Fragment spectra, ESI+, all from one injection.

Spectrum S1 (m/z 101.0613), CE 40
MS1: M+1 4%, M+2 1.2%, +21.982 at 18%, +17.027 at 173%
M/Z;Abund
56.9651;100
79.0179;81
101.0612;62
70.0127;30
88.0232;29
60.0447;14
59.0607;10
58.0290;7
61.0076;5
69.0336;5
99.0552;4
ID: Not annotated. RT = 5.3 min

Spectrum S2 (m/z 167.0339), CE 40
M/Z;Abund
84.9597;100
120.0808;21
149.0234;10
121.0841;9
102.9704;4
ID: Likely inorganic or metal-containing ion. The spectrum may be mixed. RT = 5.3 min

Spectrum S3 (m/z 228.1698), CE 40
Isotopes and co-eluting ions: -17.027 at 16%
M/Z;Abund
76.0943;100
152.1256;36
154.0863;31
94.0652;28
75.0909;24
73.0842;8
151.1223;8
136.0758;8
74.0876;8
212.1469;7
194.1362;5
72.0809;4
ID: Low-mass fragments fit 154.0863 C8H12NO2+, 94.0652 C6H8N+. RT = 5.3 min

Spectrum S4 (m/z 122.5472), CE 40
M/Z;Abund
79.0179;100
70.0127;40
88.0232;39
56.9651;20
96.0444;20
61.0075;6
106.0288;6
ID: Unassigned. RT = 5.3 min

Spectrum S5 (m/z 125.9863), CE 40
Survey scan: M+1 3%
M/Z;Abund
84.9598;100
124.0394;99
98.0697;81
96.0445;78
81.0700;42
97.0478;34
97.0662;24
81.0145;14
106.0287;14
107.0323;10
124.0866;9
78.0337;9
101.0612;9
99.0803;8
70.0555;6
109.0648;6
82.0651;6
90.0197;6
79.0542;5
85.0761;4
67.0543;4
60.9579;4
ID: Unassigned. RT = 5.3 min

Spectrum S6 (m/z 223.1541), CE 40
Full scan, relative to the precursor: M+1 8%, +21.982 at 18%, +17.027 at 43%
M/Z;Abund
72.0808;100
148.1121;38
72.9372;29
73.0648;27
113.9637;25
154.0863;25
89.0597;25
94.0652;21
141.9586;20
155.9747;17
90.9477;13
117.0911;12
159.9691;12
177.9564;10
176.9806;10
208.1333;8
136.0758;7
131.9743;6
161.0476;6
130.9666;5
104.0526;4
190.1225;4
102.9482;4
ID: Tentative composition C10H23O5+. The call may need more than this one scan. Some main peaks are unassigned, so the spectrum may be mixed. RT = 5.3 min

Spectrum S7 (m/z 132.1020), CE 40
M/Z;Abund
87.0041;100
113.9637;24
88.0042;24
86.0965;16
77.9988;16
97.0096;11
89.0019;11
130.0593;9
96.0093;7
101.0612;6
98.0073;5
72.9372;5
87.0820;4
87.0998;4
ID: Low-mass fragments fit 86.0965 C5H12N+. Often a marker: 86.0965 (leucine or isoleucine immonium); isomers are possible. The spectrum may be mixed. RT = 5.3 min

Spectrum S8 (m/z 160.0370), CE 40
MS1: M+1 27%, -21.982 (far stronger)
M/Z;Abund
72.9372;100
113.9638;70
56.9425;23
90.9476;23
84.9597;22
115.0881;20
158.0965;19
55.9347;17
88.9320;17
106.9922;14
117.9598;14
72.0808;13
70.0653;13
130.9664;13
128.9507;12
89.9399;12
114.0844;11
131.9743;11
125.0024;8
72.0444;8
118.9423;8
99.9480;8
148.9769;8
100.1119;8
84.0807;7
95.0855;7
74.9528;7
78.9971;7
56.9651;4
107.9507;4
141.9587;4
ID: Low-mass fragments fit 72.0444 C3H6NO+. RT = 5.3 min

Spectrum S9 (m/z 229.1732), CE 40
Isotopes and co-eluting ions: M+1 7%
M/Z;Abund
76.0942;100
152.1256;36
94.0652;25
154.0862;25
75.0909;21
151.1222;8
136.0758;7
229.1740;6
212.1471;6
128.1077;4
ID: Unknown. RT = 5.3 min

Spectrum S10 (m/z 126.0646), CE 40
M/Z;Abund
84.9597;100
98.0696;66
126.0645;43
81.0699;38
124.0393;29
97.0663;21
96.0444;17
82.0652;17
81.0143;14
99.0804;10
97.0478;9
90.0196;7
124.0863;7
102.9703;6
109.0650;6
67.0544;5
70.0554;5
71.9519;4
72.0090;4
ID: Mass differences fit CO to 98.0696. Low-mass fragments fit 96.0444 C5H6NO+, 82.0652 C5H8N+. The spectrum may be mixed. RT = 5.3 min

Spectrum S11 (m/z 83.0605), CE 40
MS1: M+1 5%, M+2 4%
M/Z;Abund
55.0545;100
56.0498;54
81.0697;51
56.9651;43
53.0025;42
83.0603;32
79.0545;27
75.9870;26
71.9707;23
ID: Likely formula C4H6N2 ([M+H]+, ion C4H7N2+). Some main peaks are unassigned, so the spectrum may be mixed. RT = 5.3 min

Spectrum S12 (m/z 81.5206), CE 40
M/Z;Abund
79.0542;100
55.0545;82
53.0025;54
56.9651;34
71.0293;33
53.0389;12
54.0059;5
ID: Unassigned. RT = 5.3 min

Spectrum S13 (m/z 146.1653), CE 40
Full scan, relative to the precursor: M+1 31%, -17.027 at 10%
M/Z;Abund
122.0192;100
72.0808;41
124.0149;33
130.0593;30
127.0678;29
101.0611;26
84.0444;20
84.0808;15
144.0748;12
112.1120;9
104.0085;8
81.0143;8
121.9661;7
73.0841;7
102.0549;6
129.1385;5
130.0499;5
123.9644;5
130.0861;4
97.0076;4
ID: Low-mass fragments fit 72.0808 C4H10N+. RT = 5.3 min

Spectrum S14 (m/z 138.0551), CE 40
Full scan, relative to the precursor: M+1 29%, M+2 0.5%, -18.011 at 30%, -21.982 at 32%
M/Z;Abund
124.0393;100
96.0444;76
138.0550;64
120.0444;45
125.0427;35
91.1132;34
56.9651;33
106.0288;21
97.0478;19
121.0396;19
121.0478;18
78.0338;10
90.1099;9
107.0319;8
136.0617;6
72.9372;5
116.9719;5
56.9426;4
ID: Mass differences fit H2O to 120.0444, CH4O to 106.0288, C2H2O to 96.0444. Low-mass fragments fit 124.0393 C6H6NO2+, 96.0444 C5H6NO+, 78.0338 C5H4N+. RT = 5.4 min

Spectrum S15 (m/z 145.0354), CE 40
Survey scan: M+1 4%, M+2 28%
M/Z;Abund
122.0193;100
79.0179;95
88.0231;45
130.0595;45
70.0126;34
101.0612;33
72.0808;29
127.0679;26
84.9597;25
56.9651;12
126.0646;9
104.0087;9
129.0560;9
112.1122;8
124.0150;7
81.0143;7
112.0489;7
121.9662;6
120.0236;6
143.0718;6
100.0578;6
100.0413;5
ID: Low-mass fragments fit 79.0179 C5H3O+. RT = 5.4 min

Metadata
Sample origin: Caenorhabditis elegans
This injection: treatment: heat shock; method: positive mode; extract: Unfractionated
Title: Heatshock response of C. elegans using IROA (II)
